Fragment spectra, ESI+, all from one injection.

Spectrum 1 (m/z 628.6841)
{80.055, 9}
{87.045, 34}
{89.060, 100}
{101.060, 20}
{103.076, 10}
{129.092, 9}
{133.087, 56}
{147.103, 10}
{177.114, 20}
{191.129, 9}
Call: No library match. Formula: undetermined. Fragments with one fitting formula: 103.076 C5H11O2+, 101.060 C5H9O2+, 89.060 C4H9O2+, 87.045 C4H7O2+. Retention time: 9.6 min.

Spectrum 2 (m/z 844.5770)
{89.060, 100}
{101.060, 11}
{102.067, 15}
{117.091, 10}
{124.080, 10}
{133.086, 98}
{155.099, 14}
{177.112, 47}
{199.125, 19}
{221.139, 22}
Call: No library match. Formula: undetermined. Fragments with one fitting formula: 117.091 C6H13O2+, 101.060 C5H9O2+, 89.060 C4H9O2+. Retention time: 9.7 min.

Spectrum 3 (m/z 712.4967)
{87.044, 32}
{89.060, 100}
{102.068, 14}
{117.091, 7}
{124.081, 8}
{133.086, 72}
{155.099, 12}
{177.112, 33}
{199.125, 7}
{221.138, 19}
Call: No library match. Formula: undetermined. Fragments with one fitting formula: 117.091 C6H13O2+, 89.060 C4H9O2+, 87.044 C4H7O2+. Retention time: 9.7 min.

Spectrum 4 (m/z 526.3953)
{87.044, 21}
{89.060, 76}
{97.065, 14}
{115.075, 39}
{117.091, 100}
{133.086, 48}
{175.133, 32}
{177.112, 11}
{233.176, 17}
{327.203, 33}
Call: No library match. Formula candidates: C26H56NO9+ (90% of fragment height). The first would be C26H52O9 as [M+NH4]+. If C26H56NO9+: fragment formulas: 233.176 C12H25O4+, 177.112 C8H17O4+, 175.133 C9H19O3+, 117.091 C6H13O2+, 115.075 C6H11O2+, 97.065 C6H9O+, 89.060 C4H9O2+, 87.044 C4H7O2+. Retention time: 9.7 min.

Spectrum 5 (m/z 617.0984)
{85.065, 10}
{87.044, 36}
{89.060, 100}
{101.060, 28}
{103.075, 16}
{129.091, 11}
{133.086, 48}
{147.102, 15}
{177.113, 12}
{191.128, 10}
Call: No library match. Formula candidates: C24H25O19+ (90% of fragment height); C18H26N4O18P+ (93% of fragment height). The first would be C24H24O19 as [M+H]+. If C24H25O19+: assigned ions: 177.113 C8H17O4+, 147.102 C7H15O3+, 129.091 C7H13O2+, 103.075 C5H11O2+, 101.060 C5H9O2+, 89.060 C4H9O2+, 87.044 C4H7O2+, 85.065 C5H9O+. Retention time: 9.7 min.

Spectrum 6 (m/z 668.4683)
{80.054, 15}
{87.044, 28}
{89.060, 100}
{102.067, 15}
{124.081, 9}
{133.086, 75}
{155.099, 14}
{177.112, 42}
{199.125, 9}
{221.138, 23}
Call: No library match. Formula: undetermined. Fragments with one fitting formula: 89.060 C4H9O2+, 87.044 C4H7O2+. Retention time: 9.7 min.

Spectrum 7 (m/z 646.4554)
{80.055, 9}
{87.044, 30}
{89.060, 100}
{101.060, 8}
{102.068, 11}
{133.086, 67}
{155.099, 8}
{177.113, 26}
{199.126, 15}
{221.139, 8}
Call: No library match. Formula: undetermined. Fragments with one fitting formula: 101.060 C5H9O2+, 89.060 C4H9O2+, 87.044 C4H7O2+. Retention time: 9.8 min.

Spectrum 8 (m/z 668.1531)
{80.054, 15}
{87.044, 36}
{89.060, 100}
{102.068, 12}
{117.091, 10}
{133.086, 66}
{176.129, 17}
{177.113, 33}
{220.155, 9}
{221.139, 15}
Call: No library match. Formula: undetermined. Fragments with one fitting formula: 117.091 C6H13O2+, 89.060 C4H9O2+, 87.044 C4H7O2+. Retention time: 9.8 min.

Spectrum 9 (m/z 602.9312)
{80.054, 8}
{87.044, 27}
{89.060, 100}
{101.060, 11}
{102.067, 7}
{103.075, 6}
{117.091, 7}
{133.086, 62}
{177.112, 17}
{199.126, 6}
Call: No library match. Formula: undetermined. Fragments with one fitting formula: 117.091 C6H13O2+, 103.075 C5H11O2+, 101.060 C5H9O2+, 89.060 C4H9O2+, 87.044 C4H7O2+. Retention time: 9.8 min.

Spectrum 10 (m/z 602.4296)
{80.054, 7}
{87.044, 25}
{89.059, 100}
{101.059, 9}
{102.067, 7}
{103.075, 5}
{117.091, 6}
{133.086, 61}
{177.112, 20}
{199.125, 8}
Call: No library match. Formula candidates: C32H60NO9+ (82% of fragment height). Fragments with one fitting formula: 117.091 C6H13O2+, 103.075 C5H11O2+, 101.059 C5H9O2+, 89.059 C4H9O2+, 87.044 C4H7O2+. Retention time: 9.8 min.

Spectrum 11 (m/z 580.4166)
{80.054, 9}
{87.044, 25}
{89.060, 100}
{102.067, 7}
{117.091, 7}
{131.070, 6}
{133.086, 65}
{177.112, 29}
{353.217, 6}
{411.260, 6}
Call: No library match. Formula: undetermined. Fragments with one fitting formula: 131.070 C6H11O3+, 117.091 C6H13O2+, 89.060 C4H9O2+, 87.044 C4H7O2+. Retention time: 9.8 min.

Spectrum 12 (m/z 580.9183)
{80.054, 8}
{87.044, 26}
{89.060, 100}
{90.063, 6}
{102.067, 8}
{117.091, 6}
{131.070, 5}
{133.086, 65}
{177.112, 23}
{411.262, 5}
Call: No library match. Formula: undetermined. Fragments with one fitting formula: 117.091 C6H13O2+, 89.060 C4H9O2+, 87.044 C4H7O2+. Retention time: 9.8 min.

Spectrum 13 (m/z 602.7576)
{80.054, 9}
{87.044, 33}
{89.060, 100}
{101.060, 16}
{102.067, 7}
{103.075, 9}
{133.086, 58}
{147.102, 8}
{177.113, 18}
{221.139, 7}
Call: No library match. Formula: undetermined. Fragments with one fitting formula: 147.102 C7H15O3+, 103.075 C5H11O2+, 101.060 C5H9O2+, 89.060 C4H9O2+, 87.044 C4H7O2+. Retention time: 9.8 min.

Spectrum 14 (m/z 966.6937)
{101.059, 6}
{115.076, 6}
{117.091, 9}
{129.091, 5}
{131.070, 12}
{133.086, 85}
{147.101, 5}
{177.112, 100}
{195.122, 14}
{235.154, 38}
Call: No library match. Formula: undetermined. Fragments with one fitting formula: 147.101 C7H15O3+, 131.070 C6H11O3+, 129.091 C7H13O2+, 117.091 C6H13O2+, 115.076 C6H11O2+, 101.059 C5H9O2+. Retention time: 9.8 min.

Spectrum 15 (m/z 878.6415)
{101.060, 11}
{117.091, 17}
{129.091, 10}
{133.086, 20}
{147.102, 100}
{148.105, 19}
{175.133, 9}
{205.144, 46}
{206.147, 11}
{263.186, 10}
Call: Ion formula probably C43H92NO16+. Retention time: 9.9 min.
Possible structures for C43H88O16 [M+NH4]+ (probability): 11% CC(CO)OCC(C)OCC(C)OCC(C)OCC(C)OCC(C)OCC(C)OCC(C)OCC(C)OCC(C)OCC(C)OCC(C)OCC(C)OCCOCCO (in silico) | 4% COCC(O)COC(C)COC(C)COC(C)COC(C)COC(C)COC(C)COC(C)COC(C)COC(C)COC(C)COC(C)COC(C)COC(C)CO | 85% not listed
Annotated peaks: 101.060 C5H9O2+ | 117.091 C6H13O2+ | 129.091 C7H13O2+ | 147.102 C7H15O3+ | 175.133 C9H19O3+ | 205.144 C10H21O4+ | 263.186 C13H27O5+

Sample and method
Organism: Escherichia coli
Acquired on: Orbitrap ID-X
Method: Orbitrap ID-X LC-MS/MS
Medium: M20
Extract: XAD resin
Title: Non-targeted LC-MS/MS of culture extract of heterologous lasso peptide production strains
